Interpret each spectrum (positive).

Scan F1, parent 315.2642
**50-100%** 212.2013 [C13H26NO+ loss of C4H9NO2]
**10-50%** 155.1437 [C10H19O+ loss of C7H16N2O2] / 213.2048
What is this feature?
Tentatively 2-[3-(decanoylamino)propyl-dimethylazaniumyl]acetate, CCCCCCCCCC(=O)NCCC[N+](C)(C)CC(=O)[O-] (C17H34N2O3, [M+H]+). It comes off at 340 s.
Candidates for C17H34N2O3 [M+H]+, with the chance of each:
  0.54 2-[3-(decanoylamino)propyl-dimethylazaniumyl]acetate, CCCCCCCCCC(=O)NCCC[N+](C)(C)CC(=O)[O-]
  0.46 other

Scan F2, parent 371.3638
**50-100%** 310.3107 [C20H40NO+ loss of C2H7NO]
**10-50%** 283.2633 [C18H35O2+ loss of C4H12N2] / 311.3137 / 354.3370 [C22H44NO2+ loss of NH3]
**0-10%** 284.2682 / 371.3636 [C22H47N2O2+ (precursor)]
What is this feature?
Likely formula C22H46N2O2 ([M+H]+, ion C22H47N2O2+). It comes off at 507 s.
Candidates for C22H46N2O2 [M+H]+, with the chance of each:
  0.30 N-[2-(2-hydroxyethylamino)ethyl]octadecanamide, CCCCCCCCCCCCCCCCCC(=O)NCCNCCO
  0.03 N-(2-aminoethyl)-N-(2-hydroxyethyl)octadecanamide, CCCCCCCCCCCCCCCCCC(=O)N(CCN)CCO
  0.67 other

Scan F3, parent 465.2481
**50-100%** 385.2927 [C20H42NaO5+ loss of SO3]
**10-50%** 386.2956 / 419.1736
**0-10%** 286.9955 / 387.2963 / 401.1674 / 437.1927
Best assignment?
Tentatively CCCCCCCCCCCCOCCOCCOCCOCCOS(=O)(=O)O or a related isomer (C20H42O8S, [M+Na]+). It comes off at 493 s.
Candidates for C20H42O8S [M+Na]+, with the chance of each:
  0.66 CCCCCCCCCCCCOCCOCCOCCOCCOS(=O)(=O)O
  0.34 other

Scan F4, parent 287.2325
**50-100%** 184.1696 [C11H22NO+ (*CCCNC(=O)CCCCCCC)]
**10-50%** 127.1119 [C8H15O+ (*C(=O)CCCCCCC)] / 185.1725
**0-10%** 109.1013 [C8H13+ loss of C7H18N2O3] / 128.1186
Which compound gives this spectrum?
[M+H]+ of C15H30N2O3, probably carboxymethyl-dimethyl-[3-(octanoylamino)propyl]azanium, CCCCCCCC(=O)NCCC[N+](C)(C)CC(=O)[O-]. It comes off at 286 s.
Candidates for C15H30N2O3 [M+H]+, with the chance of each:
  0.82 carboxymethyl-dimethyl-[3-(octanoylamino)propyl]azanium, CCCCCCCC(=O)NCCC[N+](C)(C)CC(=O)[O-]
  0.18 other

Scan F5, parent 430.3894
**50-100%** 311.2941 [C20H39O2+ loss of C5H13NO2]
**10-50%** 312.2988
**0-10%** 142.9419 / 282.2787 / 313.3007 / 428.2130 / 430.3898 [C25H52NO4+ (precursor)]
Annotation?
Tentatively bis(2-hydroxyethyl)-methyl-(2-octadecanoyloxyethyl)azanium, CCCCCCCCCCCCCCCCCC(=O)OCC[N+](C)(CCO)CCO or a related isomer (C25H52NO4, [M]+). It comes off at 544 s.
Candidates, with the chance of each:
  0.62 bis(2-hydroxyethyl)-methyl-(2-octadecanoyloxyethyl)azanium, CCCCCCCCCCCCCCCCCC(=O)OCC[N+](C)(CCO)CCO as [M]+
  0.04 2-(2-prop-2-enoxyethoxy)ethyl octadecanoate, C=CCOCCOCCOC(=O)CCCCCCCCCCCCCCCCC as [M+NH4]+
  0.03 2-[2-[2-(methylamino)ethoxy]ethoxy]ethyl octadecanoate, CCCCCCCCCCCCCCCCCC(=O)OCCOCCOCCNC as [M+H]+
  0.31 other

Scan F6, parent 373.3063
**50-100%** 268.2632 [C17H34NO+ loss of C3H7NO3]
**10-50%** 254.2461 [C16H32NO+ loss of C4H9NO3] / 269.2662
**0-10%** 211.2087 / 255.2565
What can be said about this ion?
[M+H]+ of C20H40N2O4; probably CCCCCCCCCCCCCC(=O)NCCN(CCO)CC(=O)O or a near isomer. Likely class: Carboxylic acids and derivatives. This scan alone may not settle the call. It comes off at 428 s.
Candidates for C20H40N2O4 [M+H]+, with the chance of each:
  0.76 CCCCCCCCCCCCCC(=O)NCCN(CCO)CC(=O)O
  0.24 other

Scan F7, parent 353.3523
**50-100%** 353.3522 [C22H45N2O+ (precursor)]
**0-10%** 309.3218 / 324.3242 [C21H42NO+ loss of CH3N]
Which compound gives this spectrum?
Ion formula probably C22H45N2O+. It comes off at 523 s.
Candidates, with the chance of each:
  0.39 2-(2-heptadecyl-4,5-dihydroimidazol-1-yl)ethanol, CCCCCCCCCCCCCCCCCC1=NCCN1CCO as [M+H]+
  0.07 1-(2-heptadecyl-4,5-dihydroimidazol-1-yl)ethanol, CCCCCCCCCCCCCCCCCC1=NCCN1C(C)O as [M+H]+
  0.04 CCCCCCCCCCCCCCCC1=NCC[N+]1(CC)CCO as [M]+
  0.50 other

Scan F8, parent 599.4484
**50-100%** 599.4476 [C32H64NaO8+ (precursor)]
**10-50%** 135.0433
**0-10%** 161.0961 [C11H13O+]
Annotation?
Likely formula C32H64O8 ([M+Na]+, ion C32H64NaO8+). Another ion of the same compound would help confirm this. It comes off at 647 s.

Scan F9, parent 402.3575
**50-100%** 283.2627 [C18H35O2+ loss of C5H13NO2]
**10-50%** 284.2664 / 402.3579 [C23H48NO4+ (precursor)]
**0-10%** 285.2784 [C18H37O2+ loss of C5H11NO2]
Best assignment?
Ion formula probably C23H48NO4+. It comes off at 501 s.

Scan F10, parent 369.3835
**50-100%** 324.3260 [C21H42NO+ loss of C2H7N]
**10-50%** 325.3303 / 369.3855 [C23H49N2O+ (precursor)]
**0-10%** 109.1035 / 310.3086 [C20H40NO+ loss of C3H9N] / 326.3295
Identity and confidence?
[M+H]+ of C23H48N2O; probably Stearamidopropyl dimethylamine, CCCCCCCCCCCCCCCCCC(=O)NCCCN(C)C or a near isomer. Likely class: Fatty Acyls. It comes off at 525 s.
Candidates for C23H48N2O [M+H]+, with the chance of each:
  0.80 Stearamidopropyl dimethylamine, CCCCCCCCCCCCCCCCCC(=O)NCCCN(C)C
  0.20 other

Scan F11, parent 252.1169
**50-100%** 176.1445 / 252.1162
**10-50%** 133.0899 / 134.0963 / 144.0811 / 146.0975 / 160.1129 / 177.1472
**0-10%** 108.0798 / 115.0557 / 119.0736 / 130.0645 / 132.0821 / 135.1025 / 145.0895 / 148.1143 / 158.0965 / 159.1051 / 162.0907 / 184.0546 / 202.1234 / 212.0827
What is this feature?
Ranked ion formulas (unconfirmed): C12H18N3OS+ 0.36. It comes off at 855 s.

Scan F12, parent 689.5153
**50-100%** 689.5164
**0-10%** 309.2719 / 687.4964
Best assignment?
Tentatively CCCCCCC=CCCCCCCCC(=O)OC(COC(=O)CCCCCCCCCCCCCCC)COP(=O)(O)OCCC or a related isomer (C38H73O8P, [M+H]+). This scan alone may not settle the call. It comes off at 683 s.
Candidates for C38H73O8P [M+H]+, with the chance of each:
  0.52 CCCCCCC=CCCCCCCCC(=O)OC(COC(=O)CCCCCCCCCCCCCCC)COP(=O)(O)OCCC
  0.48 other

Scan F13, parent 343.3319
**50-100%** 282.2795 [C18H36NO+ loss of C2H7NO]
**10-50%** 283.2830 / 326.3048 [C20H40NO2+ loss of NH3]
**0-10%** 284.2875 / 327.3131
What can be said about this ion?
Likely formula C20H42N2O2 ([M+H]+, ion C20H43N2O2+). It comes off at 463 s.
Candidates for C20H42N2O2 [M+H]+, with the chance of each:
  0.30 N-[2-(2-hydroxyethylamino)ethyl]hexadecanamide, CCCCCCCCCCCCCCCC(=O)NCCNCCO
  0.09 CCCCCCCCCCCCCCCC(=O)N(CCN)CCO (in silico)
  0.61 other

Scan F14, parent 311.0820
**50-100%** 156.0773 [C6H10N3O2+ (*Nc1cc(OC)nc(OC)n1)]
**10-50%** 108.0448 [C6H6NO+] / 154.0620 [C6H8N3O2+ (*Nc1cc(OC)nc(OC)n1)] / 156.0115 [C6H6NO2S+ (*S(=O)(=O)c1ccc(N)cc1)] / 173.0596 / 218.0261 [C11H8NO2S+ loss of CH7N3O2] / 245.1037 [C12H13N4O2+ loss of H2O2S] / 311.0808 [C12H15N4O4S+ (precursor)]
**0-10%** 92.0487 [C6H6N+ (*c1ccc(N)cc1)] / 124.0514 / 127.0499 / 141.0529 / 155.0693 [C8H11O3+ loss of C4H4N4OS] / 157.0172 / 157.0804 / 219.0255 / 230.0788
Best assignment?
[M+H]+ of C12H14N4O4S, probably Sulfadimethoxine, COc1cc(NS(=O)(=O)c2ccc(N)cc2)nc(OC)n1. Likely class: Benzene and substituted derivatives. It comes off at 302 s.
Candidates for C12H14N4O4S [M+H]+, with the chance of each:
  0.78 Sulfadimethoxine, COc1cc(NS(=O)(=O)c2ccc(N)cc2)nc(OC)n1
  0.09 sulphamoprine, COc1cc(OC)nc(NS(=O)(=O)c2ccc(N)cc2)n1
  0.05 Sulfadoxine, COc1ncnc(NS(=O)(=O)c2ccc(N)cc2)c1OC
  0.08 other

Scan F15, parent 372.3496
**50-100%** 283.2636 [C18H35O2+ loss of C4H11NO] / 310.3115 [C20H40NO+ loss of C2H6O2]
**10-50%** 284.2664 / 311.3141
**0-10%** 354.3390 [C22H44NO2+ loss of H2O] / 355.3401 / 372.3466 [C22H46NO3+ (precursor)]
What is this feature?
Likely formula C22H45NO3 ([M+H]+, ion C22H46NO3+). It comes off at 509 s.
Candidates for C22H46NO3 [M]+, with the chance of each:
  0.11 2-hexadecanoyloxyethyl-(2-hydroxyethyl)-dimethylazanium, CCCCCCCCCCCCCCCC(=O)OCC[N+](C)(C)CCO
  0.89 other

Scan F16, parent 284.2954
**50-100%** 284.2951 [C18H38NO+ (precursor)]
**10-50%** 102.0915 [C5H12NO+ loss of C13H26]
**0-10%** 116.1037
Which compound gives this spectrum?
Likely formula C18H37NO ([M+H]+, ion C18H38NO+). Likely class: Fatty Acyls. This scan alone may not settle the call. It comes off at 631 s.
Candidates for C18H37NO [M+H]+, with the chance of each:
  0.22 Dodecanamide, N-hexyl-, CCCCCCCCCCCC(=O)NCCCCCC
  0.03 N,N-dimethylhexadecanamide, CCCCCCCCCCCCCCCC(=O)N(C)C
  0.03 N-butyltetradecanamide, CCCCCCCCCCCCCC(=O)NCCCC
  0.72 other

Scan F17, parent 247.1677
**50-100%** 124.0877 [C6H10N3+ loss of C6H9N3]
**10-50%** 107.0612 [C6H7N2+ loss of C6H12N4] / 148.0874 [C8H10N3+ loss of C4H9N3] / 165.1144 [C8H13N4+ loss of C4H6N2]
**0-10%** 125.0916 / 189.1143
Best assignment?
Ion formula probably C12H19N6+. It comes off at 855 s.

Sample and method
Study organism: Homo sapiens
Instrument: maXis
Health: no asthma
Material: child mattress dust
Dataset: Mattress Dust
